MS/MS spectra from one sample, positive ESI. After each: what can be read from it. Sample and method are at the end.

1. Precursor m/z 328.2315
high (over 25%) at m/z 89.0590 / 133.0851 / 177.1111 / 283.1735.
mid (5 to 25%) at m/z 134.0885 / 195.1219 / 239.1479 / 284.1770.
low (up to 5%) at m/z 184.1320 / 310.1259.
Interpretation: [M+NH4]+ of C14H30O7; best candidate, uncertain: CCOCCOCCOCCOCCOCCOCCO. Class: Organooxygen compounds. Observed at 2.6 min.
Peak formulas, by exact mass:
- 283.1735 C12H27O7+ loss of C2H7N
- 239.1479 C10H23O6+ loss of C4H11NO
- 195.1219 C8H19O5+ loss of C6H15NO2
- 177.1111 C8H17O4+ loss of C6H17NO3
- 133.0851 C6H13O3+ loss of C8H21NO4
- 89.0590 C4H9O2+
Candidates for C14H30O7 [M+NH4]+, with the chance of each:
- CCOCCOCCOCCOCCOCCOCCO, p=61%
- something else, p=39%

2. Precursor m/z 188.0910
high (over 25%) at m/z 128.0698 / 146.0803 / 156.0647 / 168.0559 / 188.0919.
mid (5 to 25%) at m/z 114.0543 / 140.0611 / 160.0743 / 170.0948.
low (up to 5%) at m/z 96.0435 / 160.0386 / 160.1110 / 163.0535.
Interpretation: Precursor loses CH4O to 156.0647, C2H2O to 146.0803, C2H4O2 to 128.0698. Candidate ion formulas, none certain: C8H14NO4+ 0.93. The first would be C8H13NO4 as [M+H]+. Under C8H14NO4+: peaks explained: 156.0647 C7H10NO3+, 146.0803 C6H12NO3+, 128.0698 C6H10NO2+, 114.0543 C5H8NO2+, 96.0435 C5H6NO+. Observed at 2.6 min.

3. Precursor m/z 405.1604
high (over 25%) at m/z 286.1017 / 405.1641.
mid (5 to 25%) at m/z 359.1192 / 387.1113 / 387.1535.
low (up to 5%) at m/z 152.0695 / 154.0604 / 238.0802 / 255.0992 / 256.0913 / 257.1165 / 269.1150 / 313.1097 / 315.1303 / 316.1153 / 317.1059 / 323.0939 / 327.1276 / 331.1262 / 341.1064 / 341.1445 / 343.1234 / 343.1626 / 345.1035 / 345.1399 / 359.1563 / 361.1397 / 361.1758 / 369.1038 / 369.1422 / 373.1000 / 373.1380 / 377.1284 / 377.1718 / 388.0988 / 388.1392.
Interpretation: Precursor loses C2H4 to 377.1284, CH2O2 + H2O to 341.1445. Low-mass fragments fit 154.0604 C6H8N3O2+, 152.0695 C8H10NO2+. Observed at 2.6 min.

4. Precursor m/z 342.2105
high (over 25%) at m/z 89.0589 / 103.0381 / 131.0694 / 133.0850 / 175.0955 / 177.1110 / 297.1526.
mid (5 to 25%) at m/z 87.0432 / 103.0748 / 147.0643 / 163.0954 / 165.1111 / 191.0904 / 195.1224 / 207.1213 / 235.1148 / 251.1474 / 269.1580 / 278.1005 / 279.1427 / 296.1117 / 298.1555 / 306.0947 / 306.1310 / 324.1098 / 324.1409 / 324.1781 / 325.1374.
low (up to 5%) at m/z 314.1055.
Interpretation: [M+NH4]+ of C14H28O8; a weak lead is CCOC(=O)COCCOCCOCCOCCOCCO or something close to it. Observed at 2.6 min.
Peak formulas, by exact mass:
- 297.1526 C12H25O8+ loss of C2H7N
- 279.1427 C12H23O7+ loss of C2H9NO
- 269.1580 C11H25O7+ loss of C3H7NO
- 251.1474 C11H23O6+ loss of C3H9NO2
- 207.1213 C9H19O5+ loss of C5H13NO3
- 177.1110 C8H17O4+ loss of C6H15NO4
- 175.0955 C8H15O4+ loss of C6H17NO4
- 165.1111 C7H17O4+ loss of C7H15NO4
- 163.0954 C7H15O4+ loss of C7H17NO4
- 147.0643 C6H11O4+ loss of C8H21NO4
- 133.0850 C6H13O3+
- 131.0694 C6H11O3+
- 103.0748 C5H11O2+
- 103.0381 C4H7O3+
- 89.0589 C4H9O2+
- 87.0432 C4H7O2+
Candidates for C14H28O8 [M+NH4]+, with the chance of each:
- CCOC(=O)COCCOCCOCCOCCOCCO, p=42%
- something else, p=58%

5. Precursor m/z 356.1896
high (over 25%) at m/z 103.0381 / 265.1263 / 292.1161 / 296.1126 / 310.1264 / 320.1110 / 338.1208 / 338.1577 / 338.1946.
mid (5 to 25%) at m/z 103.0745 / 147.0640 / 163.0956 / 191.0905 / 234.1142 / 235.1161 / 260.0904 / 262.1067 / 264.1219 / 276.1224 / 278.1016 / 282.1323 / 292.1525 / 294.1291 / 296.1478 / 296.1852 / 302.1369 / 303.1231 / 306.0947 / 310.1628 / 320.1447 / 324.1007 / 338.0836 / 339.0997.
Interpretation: Ion C14H30NO9+, likely [M+NH4]+ of C14H26O9; structure open. Observed at 2.7 min.

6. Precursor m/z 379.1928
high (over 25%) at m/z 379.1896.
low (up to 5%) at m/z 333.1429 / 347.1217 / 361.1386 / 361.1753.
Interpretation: Ion formula C15H32NaO9+; adduct and structure open. This ion alone may not settle the call. Observed at 2.7 min.

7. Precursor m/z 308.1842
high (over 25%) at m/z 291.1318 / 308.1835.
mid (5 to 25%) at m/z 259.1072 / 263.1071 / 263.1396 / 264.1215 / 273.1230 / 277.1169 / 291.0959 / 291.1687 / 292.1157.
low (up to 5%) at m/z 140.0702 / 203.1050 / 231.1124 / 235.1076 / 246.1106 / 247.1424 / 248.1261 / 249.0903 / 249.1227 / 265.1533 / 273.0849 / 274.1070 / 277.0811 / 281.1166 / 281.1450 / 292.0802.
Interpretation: Likely metal adduct ion. Observed at 2.8 min.

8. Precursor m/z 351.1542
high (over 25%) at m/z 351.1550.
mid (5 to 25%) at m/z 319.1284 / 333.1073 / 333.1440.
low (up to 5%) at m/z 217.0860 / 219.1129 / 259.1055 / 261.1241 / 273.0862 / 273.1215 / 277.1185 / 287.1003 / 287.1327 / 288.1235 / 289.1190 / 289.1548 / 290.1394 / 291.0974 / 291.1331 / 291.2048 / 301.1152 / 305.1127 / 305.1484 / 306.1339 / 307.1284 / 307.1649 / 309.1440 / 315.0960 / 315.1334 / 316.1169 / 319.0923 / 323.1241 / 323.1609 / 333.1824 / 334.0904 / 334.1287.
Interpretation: Precursor loses 2 H2O to 315.1334, CH2O2 to 305.1484, C2H6O to 305.1127, C2H4O2 to 291.1331. Observed at 2.8 min.

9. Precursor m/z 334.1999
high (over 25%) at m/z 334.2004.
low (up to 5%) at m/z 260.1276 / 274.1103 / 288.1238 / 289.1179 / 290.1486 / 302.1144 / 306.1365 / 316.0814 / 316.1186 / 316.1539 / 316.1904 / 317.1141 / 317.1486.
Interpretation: Best ion formula, uncertain: C19H28NO4+. Observed at 2.8 min.

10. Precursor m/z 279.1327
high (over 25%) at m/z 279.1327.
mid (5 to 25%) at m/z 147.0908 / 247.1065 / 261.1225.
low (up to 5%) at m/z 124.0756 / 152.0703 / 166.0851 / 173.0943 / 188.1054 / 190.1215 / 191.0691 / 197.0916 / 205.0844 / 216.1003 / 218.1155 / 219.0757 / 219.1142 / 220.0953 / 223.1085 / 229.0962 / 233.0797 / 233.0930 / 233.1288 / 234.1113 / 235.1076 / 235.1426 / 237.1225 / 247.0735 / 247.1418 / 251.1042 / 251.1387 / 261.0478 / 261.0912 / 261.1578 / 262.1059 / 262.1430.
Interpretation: Ion C14H19N2O4+, likely [M+H]+ of C14H18N2O4; structure open. Observed at 2.8 min.
Peak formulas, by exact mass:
- 279.1327 C14H19N2O4+ (precursor)
- 262.1059 C14H16NO4+ loss of NH3
- 261.1225 C14H17N2O3+ loss of H2O
- 247.1065 C13H15N2O3+ loss of CH4O
- 237.1225 C12H17N2O3+ loss of C2H2O
- 235.1426 C13H19N2O2+ loss of CO2
- 234.1113 C13H16NO3+ loss of CH3NO
- 233.0797 C13H13O4+ loss of CH6N2
- 229.0962 C13H13N2O2+ loss of CH6O2
- 220.0953 C12H14NO3+ loss of C2H5NO
- 219.0757 C11H11N2O3+ loss of C3H8O
- 218.1155 C13H16NO2+ loss of CH3NO2
- 216.1003 C13H14NO2+ loss of CH5NO2
- 205.0844 C12H13O3+ loss of C2H6N2O
- 197.0916 C9H13N2O3+ loss of C5H6O
- 191.0691 C11H11O3+ loss of C3H8N2O
- 190.1215 C12H16NO+ loss of C2H3NO3
- 188.1054 C12H14NO+ loss of C2H5NO3
- 173.0943 C12H13O+ loss of C2H6N2O3
- 166.0851 C9H12NO2+ loss of C5H7NO2
- 152.0703 C8H10NO2+ loss of C6H9NO2
- 147.0908 C9H11N2+ loss of C5H8O4
- 124.0756 C7H10NO+ loss of C7H9NO3

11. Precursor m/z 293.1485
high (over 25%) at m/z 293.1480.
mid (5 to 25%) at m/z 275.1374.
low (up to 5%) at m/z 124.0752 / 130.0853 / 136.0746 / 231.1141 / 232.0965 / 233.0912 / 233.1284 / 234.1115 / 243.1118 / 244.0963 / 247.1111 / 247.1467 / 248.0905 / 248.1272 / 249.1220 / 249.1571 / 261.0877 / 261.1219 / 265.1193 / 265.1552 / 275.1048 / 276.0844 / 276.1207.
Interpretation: Best ion formula, uncertain: C15H21N2O4+. Observed at 2.8 min.
Peak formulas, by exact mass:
- 293.1480 C15H21N2O4+ (precursor)
- 276.1207 C15H18NO4+ loss of NH3
- 275.1374 C15H19N2O3+ loss of H2O
- 261.1219 C14H17N2O3+ loss of CH4O
- 249.1571 C14H21N2O2+ loss of CO2
- 249.1220 C13H17N2O3+ loss of C2H4O
- 248.1272 C14H18NO3+ loss of CH3NO
- 248.0905 C13H14NO4+ loss of C2H7N
- 243.1118 C14H15N2O2+ loss of CH6O2
- 234.1115 C13H16NO3+ loss of C2H5NO
- 233.0912 C12H13N2O3+ loss of C3H8O
- 136.0746 C8H10NO+ loss of C7H11NO3
- 130.0853 C6H12NO2+ loss of C9H9NO2
- 124.0752 C7H10NO+ loss of C8H11NO3

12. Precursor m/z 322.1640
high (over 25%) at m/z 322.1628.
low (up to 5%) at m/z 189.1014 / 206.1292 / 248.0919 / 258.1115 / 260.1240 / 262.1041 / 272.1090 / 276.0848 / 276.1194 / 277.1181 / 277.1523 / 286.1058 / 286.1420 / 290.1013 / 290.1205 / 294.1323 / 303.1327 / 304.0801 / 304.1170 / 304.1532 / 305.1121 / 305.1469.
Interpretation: Best ion formula, uncertain: C17H24NO5+. This ion alone may not settle the call. Observed at 2.8 min.

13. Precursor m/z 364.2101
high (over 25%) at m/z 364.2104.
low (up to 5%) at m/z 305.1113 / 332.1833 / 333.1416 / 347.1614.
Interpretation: Ion formula C20H30NO5+; adduct and structure open. This scan alone may not settle the call. Observed at 2.8 min.

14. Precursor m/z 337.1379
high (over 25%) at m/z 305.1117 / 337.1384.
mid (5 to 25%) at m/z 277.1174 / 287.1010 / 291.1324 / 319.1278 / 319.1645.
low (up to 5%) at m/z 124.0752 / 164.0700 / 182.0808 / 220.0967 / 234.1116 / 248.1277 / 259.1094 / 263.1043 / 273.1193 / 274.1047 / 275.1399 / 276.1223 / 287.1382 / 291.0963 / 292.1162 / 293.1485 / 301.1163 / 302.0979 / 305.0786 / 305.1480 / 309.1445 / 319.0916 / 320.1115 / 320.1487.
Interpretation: Best ion formula, uncertain: C16H21N2O6+. Observed at 2.8 min.
Peak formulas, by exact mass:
- 337.1384 C16H21N2O6+ (precursor)
- 320.1115 C16H18NO6+ loss of NH3
- 305.1117 C15H17N2O5+ loss of CH4O
- 301.1163 C16H17N2O4+ loss of 2 H2O
- 293.1485 C15H21N2O4+ loss of CO2
- 292.1162 C15H18NO5+ loss of CH3NO
- 291.1324 C15H19N2O4+ loss of CH2O2
- 291.0963 C14H15N2O5+ loss of C2H6O
- 287.1010 C15H15N2O4+ loss of CH6O2
- 274.1047 C15H16NO4+ loss of CH5NO2
- 234.1116 C13H16NO3+ loss of C3H5NO3
- 182.0808 C9H12NO3+ loss of C7H9NO3
- 164.0700 C9H10NO2+ loss of C7H11NO4
- 124.0752 C7H10NO+

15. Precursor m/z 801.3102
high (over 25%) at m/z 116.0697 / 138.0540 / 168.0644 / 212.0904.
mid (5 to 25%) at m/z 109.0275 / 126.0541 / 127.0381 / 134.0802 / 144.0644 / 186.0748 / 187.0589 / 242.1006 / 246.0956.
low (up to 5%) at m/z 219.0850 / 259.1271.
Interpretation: Best ion formula, uncertain: C32H53N2O21+. Observed at 2.9 min.
Peak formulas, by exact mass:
- 259.1271 C11H19N2O5+
- 246.0956 C10H16NO6+
- 242.1006 C11H16NO5+
- 219.0850 C9H15O6+
- 212.0904 C10H14NO4+
- 187.0589 C8H11O5+
- 186.0748 C8H12NO4+
- 168.0644 C8H10NO3+
- 144.0644 C6H10NO3+
- 138.0540 C7H8NO2+
- 134.0802 C5H12NO3+
- 127.0381 C6H7O3+
- 126.0541 C6H8NO2+
- 116.0697 C5H10NO2+
- 109.0275 C6H5O2+

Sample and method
Source given for the study: environmental samples
Mass spectrometer: LTQ Orbitrap Elite
Material: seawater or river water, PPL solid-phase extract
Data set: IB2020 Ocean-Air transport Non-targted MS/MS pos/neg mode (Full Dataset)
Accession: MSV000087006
